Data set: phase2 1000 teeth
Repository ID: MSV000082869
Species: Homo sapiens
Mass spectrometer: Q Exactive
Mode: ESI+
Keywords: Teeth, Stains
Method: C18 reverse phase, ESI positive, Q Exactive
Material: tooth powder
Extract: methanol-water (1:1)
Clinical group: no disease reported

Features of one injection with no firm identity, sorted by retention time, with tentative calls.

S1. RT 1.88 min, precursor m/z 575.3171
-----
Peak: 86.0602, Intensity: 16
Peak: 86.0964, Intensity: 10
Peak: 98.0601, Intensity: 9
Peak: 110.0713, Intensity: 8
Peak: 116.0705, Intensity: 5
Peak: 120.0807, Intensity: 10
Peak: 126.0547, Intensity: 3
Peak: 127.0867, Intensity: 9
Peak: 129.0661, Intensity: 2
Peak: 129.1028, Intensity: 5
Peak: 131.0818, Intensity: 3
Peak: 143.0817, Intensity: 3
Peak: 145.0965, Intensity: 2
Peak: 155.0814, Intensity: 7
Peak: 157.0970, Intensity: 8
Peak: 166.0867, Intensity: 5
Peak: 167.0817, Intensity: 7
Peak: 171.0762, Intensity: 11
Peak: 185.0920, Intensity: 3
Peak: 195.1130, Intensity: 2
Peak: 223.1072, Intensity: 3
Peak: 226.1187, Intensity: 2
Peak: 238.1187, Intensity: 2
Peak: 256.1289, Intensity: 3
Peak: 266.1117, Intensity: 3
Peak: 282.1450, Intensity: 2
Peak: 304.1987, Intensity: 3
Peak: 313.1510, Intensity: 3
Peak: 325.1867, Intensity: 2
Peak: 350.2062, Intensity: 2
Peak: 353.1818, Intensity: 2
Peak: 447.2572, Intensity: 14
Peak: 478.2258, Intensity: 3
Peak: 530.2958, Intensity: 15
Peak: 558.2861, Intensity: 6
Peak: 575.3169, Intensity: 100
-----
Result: Likely formula C26H44N6O7 ([M+Na]+, ion C26H44N6NaO7+). This ion alone may not settle the call.
Fragment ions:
  575.3169: C26H44N6NaO7+ (precursor)
  530.2958: C25H41N5NaO6+ (CH3NO lost)
  478.2258: C20H33N5NaO7+ (C6H11N lost)
  353.1818: C16H25N4O5+
  325.1867: C15H25N4O4+
  282.1450: C13H20N3O4+
  266.1117: C10H17N3NaO4+
  256.1289: C11H18N3O4+
  238.1187: C11H16N3O3+
  226.1187: C10H16N3O3+
  223.1072: C11H15N2O3+
  195.1130: C10H15N2O2+
  185.0920: C8H13N2O3+
  171.0762: C7H11N2O3+
  167.0817: C8H11N2O2+
  166.0867: C9H12NO2+
  157.0970: C7H13N2O2+
  155.0814: C7H11N2O2+
  145.0965: C6H13N2O2+
  143.0817: C6H11N2O2+
  131.0818: C5H11N2O2+
  129.1028: C6H13N2O+
  129.0661: C5H9N2O2+
  127.0867: C6H11N2O+
  126.0547: C6H8NO2+
  120.0807: C8H10N+
  116.0705: C5H10NO2+
  110.0713: C5H8N3+
  98.0601: C5H8NO+
  86.0964: C5H12N+
  86.0602: C4H8NO+

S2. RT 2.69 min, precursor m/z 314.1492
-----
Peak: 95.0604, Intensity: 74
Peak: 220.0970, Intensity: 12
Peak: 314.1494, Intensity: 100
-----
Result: Likely formula C17H19N3O3 ([M+H]+, ion C17H20N3O3+).
Fragment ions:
  314.1494: C17H20N3O3+ (precursor)
  220.0970: C12H14NO3+ (C5H6N2 lost)
  95.0604: C5H7N2+

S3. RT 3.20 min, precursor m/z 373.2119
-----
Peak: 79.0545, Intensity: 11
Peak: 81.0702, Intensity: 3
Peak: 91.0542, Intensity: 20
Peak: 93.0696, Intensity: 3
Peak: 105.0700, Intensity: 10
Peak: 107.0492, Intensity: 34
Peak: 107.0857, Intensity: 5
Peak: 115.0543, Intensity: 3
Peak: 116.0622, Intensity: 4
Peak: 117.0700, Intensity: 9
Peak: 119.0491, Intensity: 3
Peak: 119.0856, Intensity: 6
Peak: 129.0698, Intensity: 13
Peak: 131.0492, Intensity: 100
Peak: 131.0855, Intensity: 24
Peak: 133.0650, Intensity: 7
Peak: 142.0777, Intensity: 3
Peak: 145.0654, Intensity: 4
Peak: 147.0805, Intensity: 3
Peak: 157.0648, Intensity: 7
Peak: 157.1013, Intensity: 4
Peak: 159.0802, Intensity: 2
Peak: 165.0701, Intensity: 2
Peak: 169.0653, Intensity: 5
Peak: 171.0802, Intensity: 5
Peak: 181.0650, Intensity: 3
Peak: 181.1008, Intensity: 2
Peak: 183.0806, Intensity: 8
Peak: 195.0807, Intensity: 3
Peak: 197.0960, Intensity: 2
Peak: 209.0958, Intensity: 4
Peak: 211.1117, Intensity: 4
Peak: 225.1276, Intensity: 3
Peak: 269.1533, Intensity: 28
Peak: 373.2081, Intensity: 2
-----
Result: Tentative composition C21H29N2O4+.
Fragment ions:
  373.2081: C21H29N2O4+ (precursor)
  269.1533: C18H21O2+ (C3H8N2O2 lost)
  209.0958: C15H13O+ (C6H16N2O3 lost)
  183.0806: C13H11O+ (C8H18N2O3 lost)
  171.0802: C12H11O+
  169.0653: C12H9O+
  157.0648: C11H9O+
  145.0654: C10H9O+
  133.0650: C9H9O+
  131.0855: C10H11+
  131.0492: C9H7O+
  129.0698: C10H9+
  119.0856: C9H11+
  117.0700: C9H9+
  107.0857: C8H11+
  107.0492: C7H7O+
  105.0700: C8H9+
  91.0542: C7H7+
  79.0545: C6H7+

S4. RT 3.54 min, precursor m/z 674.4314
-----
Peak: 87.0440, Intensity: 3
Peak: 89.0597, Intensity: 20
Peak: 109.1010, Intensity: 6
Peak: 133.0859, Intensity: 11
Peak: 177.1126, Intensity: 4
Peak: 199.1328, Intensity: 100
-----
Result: Likely formula C31H60O14 ([M+NH4]+, ion C31H64NO14+).
Fragment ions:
  199.1328: C11H19O3+
  177.1126: C8H17O4+
  133.0859: C6H13O3+
  109.1010: C8H13+
  89.0597: C4H9O2+

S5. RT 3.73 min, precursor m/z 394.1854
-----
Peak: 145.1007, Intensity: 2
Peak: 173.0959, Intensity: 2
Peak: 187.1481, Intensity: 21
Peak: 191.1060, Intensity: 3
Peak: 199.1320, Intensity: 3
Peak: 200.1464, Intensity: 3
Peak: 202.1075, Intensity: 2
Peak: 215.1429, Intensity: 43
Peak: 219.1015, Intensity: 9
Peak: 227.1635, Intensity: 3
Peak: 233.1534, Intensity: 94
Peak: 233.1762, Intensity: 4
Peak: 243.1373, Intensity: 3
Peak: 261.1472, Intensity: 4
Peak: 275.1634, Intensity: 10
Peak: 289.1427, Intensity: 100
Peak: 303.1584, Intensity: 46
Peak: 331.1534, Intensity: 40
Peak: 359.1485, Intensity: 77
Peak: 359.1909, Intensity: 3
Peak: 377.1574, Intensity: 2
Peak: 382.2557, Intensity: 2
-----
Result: Likely formula C20H24O7 ([M+NH4]+, ion C20H28NO7+).
Fragment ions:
  359.1485: C20H23O6+ (H2O + NH3 lost)
  331.1534: C19H23O5+ (CH5NO2 lost)
  303.1584: C18H23O4+ (C2H5NO3 lost)
  289.1427: C17H21O4+ (C3H7NO3 lost)
  275.1634: C17H23O3+ (C3H5NO4 lost)
  233.1534: C15H21O2+ (C5H7NO5 lost)
  219.1015: C13H15O3+ (C7H13NO4 lost)
  215.1429: C15H19O+ (C5H9NO6 lost)
  187.1481: C14H19+

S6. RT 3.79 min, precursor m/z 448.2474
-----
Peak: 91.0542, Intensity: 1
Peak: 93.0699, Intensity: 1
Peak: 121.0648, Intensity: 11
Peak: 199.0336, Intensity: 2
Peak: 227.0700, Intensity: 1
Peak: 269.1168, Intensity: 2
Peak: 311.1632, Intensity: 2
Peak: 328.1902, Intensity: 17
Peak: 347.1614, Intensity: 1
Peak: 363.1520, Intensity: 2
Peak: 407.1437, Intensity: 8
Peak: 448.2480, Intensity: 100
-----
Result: Tentative composition C28H34NO4+.
Fragment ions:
  448.2480: C28H34NO4+ (precursor)
  328.1902: C20H26NO3+ (C8H8O lost)
  311.1632: C20H23O3+ (C8H11NO lost)
  269.1168: C17H17O3+ (C11H17NO lost)
  227.0700: C14H11O3+
  121.0648: C8H9O+
  93.0699: C7H9+
  91.0542: C7H7+

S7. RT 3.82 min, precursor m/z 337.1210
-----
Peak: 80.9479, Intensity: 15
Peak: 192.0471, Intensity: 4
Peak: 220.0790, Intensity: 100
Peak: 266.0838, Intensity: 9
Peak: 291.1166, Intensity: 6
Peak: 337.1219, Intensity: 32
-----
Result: Tentative formulas, best first: C16H21N2O4S+, score 0.86; C10H22N2NaO9+, score 0.08. Top candidate: [M+H]+ of C16H20N2O4S. If C16H21N2O4S+: assigned ions: 291.1166 C15H19N2O2S+, 266.0838 C13H16NO3S+, 220.0790 C12H14NOS+, 192.0471 C10H10NOS+.

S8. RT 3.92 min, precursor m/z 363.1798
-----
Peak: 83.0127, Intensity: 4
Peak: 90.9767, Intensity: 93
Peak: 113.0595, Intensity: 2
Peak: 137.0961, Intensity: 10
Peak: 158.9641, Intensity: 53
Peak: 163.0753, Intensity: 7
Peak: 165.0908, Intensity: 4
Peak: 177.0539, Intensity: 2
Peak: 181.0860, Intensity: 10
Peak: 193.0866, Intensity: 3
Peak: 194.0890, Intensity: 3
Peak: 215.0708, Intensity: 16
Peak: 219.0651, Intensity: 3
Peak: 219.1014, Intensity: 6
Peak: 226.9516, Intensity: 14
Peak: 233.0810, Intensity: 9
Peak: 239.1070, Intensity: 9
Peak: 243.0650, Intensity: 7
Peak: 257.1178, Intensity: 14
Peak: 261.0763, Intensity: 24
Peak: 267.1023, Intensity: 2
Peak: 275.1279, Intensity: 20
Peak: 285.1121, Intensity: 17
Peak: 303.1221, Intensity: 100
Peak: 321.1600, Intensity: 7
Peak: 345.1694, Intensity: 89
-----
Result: Likely formula C20H26O6 ([M+H]+, ion C20H27O6+).
Possible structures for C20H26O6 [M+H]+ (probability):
  Propyl isome, CCCOC(=O)C1c2cc3c(cc2CC(C)C1C(=O)OCCC)OCO3 (0.31)
  CC(CO)c1c(O)c(O)c2c(c1O)C(=O)C(=O)C1C(C)(C)CCCC21C (0.08)
  not listed (0.61)
Fragment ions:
  345.1694: C20H25O5+ (H2O lost)
  303.1221: C17H19O5+ (C3H8O lost)
  285.1121: C17H17O4+ (C3H10O2 lost)
  275.1279: C16H19O4+ (C4H8O2 lost)
  261.0763: C14H13O5+ (C6H14O lost)
  257.1178: C16H17O3+ (C4H10O3 lost)
  233.0810: C13H13O4+ (C7H14O2 lost)
  219.1014: C13H15O3+ (C7H12O3 lost)
  215.0708: C13H11O3+ (C7H16O3 lost)
  181.0860: C10H13O3+ (C10H14O3 lost)
  163.0753: C10H11O2+
  137.0961: C9H13O+
